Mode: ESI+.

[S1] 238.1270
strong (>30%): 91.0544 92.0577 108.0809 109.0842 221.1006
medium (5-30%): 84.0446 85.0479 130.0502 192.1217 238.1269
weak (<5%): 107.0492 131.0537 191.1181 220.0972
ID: Ion C12H17N2O3+, likely [M+H]+ of C12H16N2O3; structure open. What was isolated is the M+1 isotope of that ion. (p = 0.93). Elutes at 1.2 min.

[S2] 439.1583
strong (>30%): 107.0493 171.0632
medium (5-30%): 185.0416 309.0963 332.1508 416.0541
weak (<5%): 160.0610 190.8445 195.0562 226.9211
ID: Fragments with one fitting formula: 107.0493 C7H7O+. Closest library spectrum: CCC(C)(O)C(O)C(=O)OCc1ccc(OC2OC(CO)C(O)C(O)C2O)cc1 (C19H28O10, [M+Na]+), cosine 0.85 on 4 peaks; too weak to name it. Elutes at 2.0 min.

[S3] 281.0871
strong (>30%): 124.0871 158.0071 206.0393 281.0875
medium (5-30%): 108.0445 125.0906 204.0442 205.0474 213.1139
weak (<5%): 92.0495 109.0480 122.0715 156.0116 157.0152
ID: Fragments with one fitting formula: 124.0871 C6H10N3+, 122.0715 C6H8N3+, 108.0445 C6H6NO+. Elutes at 2.0 min.

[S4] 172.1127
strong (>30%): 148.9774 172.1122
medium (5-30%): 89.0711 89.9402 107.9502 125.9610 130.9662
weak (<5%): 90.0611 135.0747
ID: Reads as inorganic or metal-containing ion. (p = 0.80). Elutes at 3.1 min.

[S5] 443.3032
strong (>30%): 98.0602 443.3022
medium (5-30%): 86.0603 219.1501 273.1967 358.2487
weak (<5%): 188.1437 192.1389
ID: Fragments with one fitting formula: 98.0602 C5H8NO+, 86.0603 C4H8NO+. Tentative formulas, best first: C25H39N4O3+ 0.36. Elutes at 3.2 min.

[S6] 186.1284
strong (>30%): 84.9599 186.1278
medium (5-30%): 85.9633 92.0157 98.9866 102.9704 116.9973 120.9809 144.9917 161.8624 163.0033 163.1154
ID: Ion formula probably C13H16N+. Another ion of the same compound would help confirm this. Some main peaks are unassigned, so the spectrum may be mixed. Elutes at 3.3 min.

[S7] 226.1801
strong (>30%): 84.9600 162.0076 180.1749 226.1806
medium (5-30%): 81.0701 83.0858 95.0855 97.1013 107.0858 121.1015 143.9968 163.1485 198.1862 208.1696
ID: Ion formula probably C13H24NO2+. (p = 0.80). Elutes at 3.7 min.
Annotated peaks: 226.1806 = precursor | 208.1696 = C13H22NO+ (loss of H2O) | 198.1862 = C12H24NO+ (loss of CO) | 180.1749 = C12H22N+ (loss of CH2O2) | 163.1485 = C12H19+ (loss of CH5NO2) | 121.1015 = C9H13+ | 107.0858 = C8H11+ | 97.1013 = C7H13+ | 95.0855 = C7H11+ | 83.0858 = C6H11+ | 81.0701 = C6H9+

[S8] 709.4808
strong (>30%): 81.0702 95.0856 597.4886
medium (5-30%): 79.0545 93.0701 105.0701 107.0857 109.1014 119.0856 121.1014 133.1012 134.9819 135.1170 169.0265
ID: Composition C38H71NaO8P+; not identified further. Class: Glycerophospholipids. Another ion of the same compound would help confirm this. (p = 0.97). Elutes at 5.2 min.
Annotated peaks: 135.1170 = C10H15+ | 134.9819 = CH5NaO4P+ | 133.1012 = C10H13+ | 121.1014 = C9H13+ | 119.0856 = C9H11+ | 109.1014 = C8H13+ | 107.0857 = C8H11+ | 105.0701 = C8H9+ | 95.0856 = C7H11+ | 93.0701 = C7H9+ | 81.0702 = C6H9+ | 79.0545 = C6H7+

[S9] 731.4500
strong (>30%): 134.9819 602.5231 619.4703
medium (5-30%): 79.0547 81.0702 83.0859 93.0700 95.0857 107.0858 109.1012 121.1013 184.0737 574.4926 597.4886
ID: Fragments with one fitting formula: 121.1013 C9H13+, 109.1012 C8H13+, 107.0858 C8H11+, 95.0857 C7H11+, 93.0700 C7H9+, 83.0859 C6H11+, 81.0702 C6H9+, 79.0547 C6H7+. Elutes at 5.2 min.

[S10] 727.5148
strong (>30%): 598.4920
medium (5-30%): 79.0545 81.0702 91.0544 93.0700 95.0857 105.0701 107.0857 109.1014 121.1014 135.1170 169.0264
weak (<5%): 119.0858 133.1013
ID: Fragments with one fitting formula: 135.1170 C10H15+, 121.1014 C9H13+, 109.1014 C8H13+, 107.0857 C8H11+, 105.0701 C8H9+, 95.0857 C7H11+, 93.0700 C7H9+, 91.0544 C7H7+, 81.0702 C6H9+, 79.0545 C6H7+. Elutes at 5.2 min.

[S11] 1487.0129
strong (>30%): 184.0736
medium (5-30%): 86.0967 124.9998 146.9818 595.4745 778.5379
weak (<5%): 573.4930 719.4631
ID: [2M+NH4]+ of C42H71O8P; a weak lead is CCC=CCC=CCC=CCC=CCCCCC(=O)OC(COC(=O)CCCCCCCC=CCC=CCCCCCC)COP(=O)(O)OCC or something close to it. Another ion of the same compound would help confirm this. (p = 0.51). Elutes at 5.2 min.
Annotated peaks: 184.0736 = C5H15NO4P+ | 124.9998 = C2H6O4P+ | 86.0967 = C5H12N+

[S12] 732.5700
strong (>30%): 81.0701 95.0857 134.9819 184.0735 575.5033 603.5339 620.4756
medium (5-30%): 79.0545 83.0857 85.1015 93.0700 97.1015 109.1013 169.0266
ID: Fragments with one fitting formula: 109.1013 C8H13+, 97.1015 C7H13+, 95.0857 C7H11+, 93.0700 C7H9+, 85.1015 C6H13+, 83.0857 C6H11+, 81.0701 C6H9+, 79.0545 C6H7+. Tentative formulas, best first: C37H79N3NaO9+ 0.23. Elutes at 5.3 min.

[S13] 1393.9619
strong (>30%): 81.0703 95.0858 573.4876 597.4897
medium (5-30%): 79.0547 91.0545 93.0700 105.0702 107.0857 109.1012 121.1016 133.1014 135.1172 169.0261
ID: Fragments with one fitting formula: 135.1172 C10H15+, 133.1014 C10H13+, 121.1016 C9H13+, 109.1012 C8H13+, 107.0857 C8H11+, 105.0702 C8H9+, 95.0858 C7H11+, 93.0700 C7H9+, 91.0545 C7H7+, 81.0703 C6H9+, 79.0547 C6H7+. Elutes at 5.7 min.

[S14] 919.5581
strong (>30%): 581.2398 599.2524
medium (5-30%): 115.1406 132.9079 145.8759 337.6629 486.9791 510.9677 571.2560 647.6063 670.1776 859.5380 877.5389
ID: Ion formula probably C55H75N4O8+. (p = 0.63). Elutes at 5.9 min.
Annotated peaks: 877.5389 = C54H73N2O8+ (loss of CH2N2) | 859.5380 = C53H71N4O6+ (loss of C2H4O2) | 599.2524 = C33H35N4O7+ | 581.2398 = C33H33N4O6+ | 571.2560 = C32H35N4O6+

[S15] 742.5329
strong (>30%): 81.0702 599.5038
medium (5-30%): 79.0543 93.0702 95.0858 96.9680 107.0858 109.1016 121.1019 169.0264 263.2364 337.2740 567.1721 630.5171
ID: Fragments with one fitting formula: 121.1019 C9H13+, 109.1016 C8H13+, 107.0858 C8H11+, 95.0858 C7H11+, 93.0702 C7H9+, 81.0702 C6H9+, 79.0543 C6H7+. Tentative formulas, best first: C41H78NO6P2+ 0.15. Elutes at 6.2 min.

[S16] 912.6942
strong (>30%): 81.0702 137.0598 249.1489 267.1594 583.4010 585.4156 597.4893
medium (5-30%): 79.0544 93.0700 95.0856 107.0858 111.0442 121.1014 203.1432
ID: Fragments with one fitting formula: 121.1014 C9H13+, 111.0442 C6H7O2+, 107.0858 C8H11+, 95.0856 C7H11+, 93.0700 C7H9+, 81.0702 C6H9+, 79.0544 C6H7+. Elutes at 6.7 min.

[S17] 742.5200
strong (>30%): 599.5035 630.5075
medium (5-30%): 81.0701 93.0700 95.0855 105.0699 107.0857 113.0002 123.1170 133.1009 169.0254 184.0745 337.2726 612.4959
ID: Fragments with one fitting formula: 133.1009 C10H13+, 123.1170 C9H15+, 107.0857 C8H11+, 105.0699 C8H9+, 95.0855 C7H11+, 93.0700 C7H9+, 81.0701 C6H9+. Elutes at 7.0 min.

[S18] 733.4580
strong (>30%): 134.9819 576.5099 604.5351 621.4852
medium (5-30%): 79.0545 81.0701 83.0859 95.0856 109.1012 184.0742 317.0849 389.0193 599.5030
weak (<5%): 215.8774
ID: Fragments with one fitting formula: 109.1012 C8H13+, 95.0856 C7H11+, 83.0859 C6H11+, 81.0701 C6H9+, 79.0545 C6H7+. Elutes at 7.4 min.

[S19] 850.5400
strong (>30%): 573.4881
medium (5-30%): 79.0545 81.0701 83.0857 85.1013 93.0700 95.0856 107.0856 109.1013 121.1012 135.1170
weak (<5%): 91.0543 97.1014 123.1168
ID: Fragments with one fitting formula: 135.1170 C10H15+, 121.1012 C9H13+, 109.1013 C8H13+, 107.0856 C8H11+, 95.0856 C7H11+, 93.0700 C7H9+, 85.1013 C6H13+, 83.0857 C6H11+, 81.0701 C6H9+, 79.0545 C6H7+. Elutes at 7.7 min.

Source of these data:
Sample origin: Cucumis melo
Mass spectrometer: Q Exactive
Study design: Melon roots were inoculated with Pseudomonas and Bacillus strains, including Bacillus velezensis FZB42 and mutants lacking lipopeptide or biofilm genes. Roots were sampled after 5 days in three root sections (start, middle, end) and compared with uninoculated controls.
Material: root, end section
Time: 5 days
Treatment: uninoculated control
Study: bacterized roots
